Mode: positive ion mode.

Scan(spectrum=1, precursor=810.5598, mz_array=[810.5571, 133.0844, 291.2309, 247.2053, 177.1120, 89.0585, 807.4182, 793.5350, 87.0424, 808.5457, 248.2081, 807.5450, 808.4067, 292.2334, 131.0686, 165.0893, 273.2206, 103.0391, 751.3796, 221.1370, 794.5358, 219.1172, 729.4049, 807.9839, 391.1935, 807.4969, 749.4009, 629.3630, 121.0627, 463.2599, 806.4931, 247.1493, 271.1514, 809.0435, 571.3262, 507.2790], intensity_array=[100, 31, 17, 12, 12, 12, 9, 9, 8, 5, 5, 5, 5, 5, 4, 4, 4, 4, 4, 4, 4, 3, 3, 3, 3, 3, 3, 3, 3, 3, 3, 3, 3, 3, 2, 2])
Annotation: Fragments with one fitting formula: 89.0585 C4H9O2+. Formula: undetermined. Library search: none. tR 6.4 min.

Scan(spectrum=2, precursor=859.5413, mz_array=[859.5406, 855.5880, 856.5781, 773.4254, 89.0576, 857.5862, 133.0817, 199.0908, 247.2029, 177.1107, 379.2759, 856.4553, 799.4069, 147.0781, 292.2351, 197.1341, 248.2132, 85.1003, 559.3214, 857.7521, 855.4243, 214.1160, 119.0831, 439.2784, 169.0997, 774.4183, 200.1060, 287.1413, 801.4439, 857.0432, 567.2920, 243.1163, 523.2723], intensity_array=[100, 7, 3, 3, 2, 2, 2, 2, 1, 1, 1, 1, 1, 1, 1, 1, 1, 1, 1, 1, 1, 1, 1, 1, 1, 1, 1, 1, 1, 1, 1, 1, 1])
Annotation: Fragments with one fitting formula: 169.0997 C13H13+, 85.1003 C6H13+. Formula: undetermined. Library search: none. tR 6.4 min.

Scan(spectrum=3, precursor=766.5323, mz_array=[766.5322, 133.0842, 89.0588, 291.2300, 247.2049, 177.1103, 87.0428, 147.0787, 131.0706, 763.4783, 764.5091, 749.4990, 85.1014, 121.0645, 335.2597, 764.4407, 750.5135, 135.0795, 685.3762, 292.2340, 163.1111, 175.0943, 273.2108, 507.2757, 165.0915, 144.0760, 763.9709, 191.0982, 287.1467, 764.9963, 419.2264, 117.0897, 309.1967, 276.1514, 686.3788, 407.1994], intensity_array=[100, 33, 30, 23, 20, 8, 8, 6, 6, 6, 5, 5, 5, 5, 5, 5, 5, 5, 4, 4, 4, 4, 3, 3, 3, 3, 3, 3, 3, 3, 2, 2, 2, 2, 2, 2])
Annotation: Precursor loses NH3 to 749.4990. Fragments with one fitting formula: 163.1111 C11H15O+, 135.0795 C9H11O+, 121.0645 C8H9O+, 89.0588 C4H9O2+, 87.0428 C4H7O2+, 85.1014 C6H13+. Formula: undetermined. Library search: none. tR 6.4 min.

Scan(spectrum=4, precursor=467.2619, mz_array=[467.2597, 407.2404, 465.2813, 347.2177, 464.3083, 135.1159, 408.2433, 121.1009, 227.1989, 205.1934, 287.1958, 149.1295, 231.2087, 405.2581, 81.0683, 95.0847, 345.2460, 113.0954, 123.1159, 133.0828, 206.1990, 107.0836, 348.2349, 271.2452, 124.0802, 94.0717, 89.0572, 175.1602, 223.2018, 85.0964, 185.1278, 201.1666, 406.2576, 163.1436, 79.0518, 396.2048], intensity_array=[100, 22, 14, 12, 10, 7, 6, 5, 5, 5, 4, 4, 3, 3, 2, 2, 2, 2, 2, 2, 2, 2, 2, 2, 2, 1, 1, 1, 1, 1, 1, 1, 1, 1, 1, 1], ion=["C23H40NaO8+ (precursor)", "C23H35O6+ (H5NaO2 lost)", "", "", "", "C10H15+", "", "C9H13+", "C14H27O2+", "C15H25+", "C17H28NaO2+ (C6H12O6 lost)", "", "C17H27+", "C22H38NaO5+ (CH2O3 lost)", "C6H9+", "C7H11+", "", "C7H13O+", "C9H15+", "", "", "", "", "", "", "", "", "", "C13H28NaO+", "", "", "", "", "", "", ""])
Annotation: Ion C23H40NaO8+, likely [M+Na]+ of C23H40O8; structure open. This scan alone may not settle the call. tR 6.4 min.

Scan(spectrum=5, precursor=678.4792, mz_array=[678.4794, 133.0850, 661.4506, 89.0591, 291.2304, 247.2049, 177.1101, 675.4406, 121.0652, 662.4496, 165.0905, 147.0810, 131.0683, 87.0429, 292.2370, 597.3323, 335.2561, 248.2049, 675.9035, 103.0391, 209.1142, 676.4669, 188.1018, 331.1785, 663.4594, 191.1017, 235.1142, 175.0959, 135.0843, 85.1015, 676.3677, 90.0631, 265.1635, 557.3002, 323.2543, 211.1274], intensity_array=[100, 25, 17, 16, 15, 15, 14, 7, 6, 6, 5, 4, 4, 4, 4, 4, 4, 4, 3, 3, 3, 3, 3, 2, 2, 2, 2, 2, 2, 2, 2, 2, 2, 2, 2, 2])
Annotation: Precursor loses NH3 to 661.4506. Fragments with one fitting formula: 165.0905 C10H13O2+, 133.0850 C6H13O3+, 89.0591 C4H9O2+, 87.0429 C4H7O2+. Formula: undetermined. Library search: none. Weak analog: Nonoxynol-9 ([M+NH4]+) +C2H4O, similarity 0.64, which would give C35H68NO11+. tR 6.4 min.

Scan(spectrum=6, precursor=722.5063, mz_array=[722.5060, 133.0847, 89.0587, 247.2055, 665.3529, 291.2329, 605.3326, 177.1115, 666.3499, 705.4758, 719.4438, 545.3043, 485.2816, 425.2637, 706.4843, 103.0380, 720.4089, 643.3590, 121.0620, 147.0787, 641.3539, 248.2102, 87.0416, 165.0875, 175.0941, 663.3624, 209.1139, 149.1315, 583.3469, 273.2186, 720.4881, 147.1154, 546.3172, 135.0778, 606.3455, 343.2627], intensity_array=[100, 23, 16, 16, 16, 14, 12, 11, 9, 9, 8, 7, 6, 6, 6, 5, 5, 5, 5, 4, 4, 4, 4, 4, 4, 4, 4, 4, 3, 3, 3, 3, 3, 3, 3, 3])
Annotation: Precursor loses NH3 to 705.4758. Fragments with one fitting formula: 149.1315 C11H17+, 147.1154 C11H15+, 103.0380 C4H7O3+, 89.0587 C4H9O2+. Formula: undetermined. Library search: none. tR 6.4 min.

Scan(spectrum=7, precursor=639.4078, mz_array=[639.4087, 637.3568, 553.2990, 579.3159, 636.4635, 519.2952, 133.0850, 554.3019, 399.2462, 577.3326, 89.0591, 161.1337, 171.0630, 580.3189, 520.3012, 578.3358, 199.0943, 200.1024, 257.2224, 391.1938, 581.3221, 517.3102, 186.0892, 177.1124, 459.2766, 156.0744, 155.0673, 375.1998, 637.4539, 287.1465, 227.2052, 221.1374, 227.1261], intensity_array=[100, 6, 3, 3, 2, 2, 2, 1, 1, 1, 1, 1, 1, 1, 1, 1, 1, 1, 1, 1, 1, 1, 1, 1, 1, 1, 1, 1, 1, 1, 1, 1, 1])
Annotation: Fragments with one fitting formula: 133.0850 C6H13O3+, 89.0591 C4H9O2+. Formula: undetermined. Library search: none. tR 6.5 min.

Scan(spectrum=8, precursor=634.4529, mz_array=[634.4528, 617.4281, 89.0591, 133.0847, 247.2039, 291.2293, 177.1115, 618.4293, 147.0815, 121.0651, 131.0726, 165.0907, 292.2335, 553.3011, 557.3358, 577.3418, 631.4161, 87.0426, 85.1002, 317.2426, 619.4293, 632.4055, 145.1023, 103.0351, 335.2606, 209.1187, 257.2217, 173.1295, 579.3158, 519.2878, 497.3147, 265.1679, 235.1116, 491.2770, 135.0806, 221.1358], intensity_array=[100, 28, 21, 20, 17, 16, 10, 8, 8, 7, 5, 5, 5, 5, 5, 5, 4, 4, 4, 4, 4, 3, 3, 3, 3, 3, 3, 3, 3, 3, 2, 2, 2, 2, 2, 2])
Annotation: Fragments with one fitting formula: 89.0591 C4H9O2+, 87.0426 C4H7O2+, 85.1002 C6H13+. Formula: undetermined. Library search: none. tR 6.5 min.

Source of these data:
Species: Homo sapiens
Instrument: maXis
Study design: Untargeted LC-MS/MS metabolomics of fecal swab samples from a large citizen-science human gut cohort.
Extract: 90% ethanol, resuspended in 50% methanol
Clinical group: healthy
Material: feces
Dataset: AmericanGut3K dataset
MassIVE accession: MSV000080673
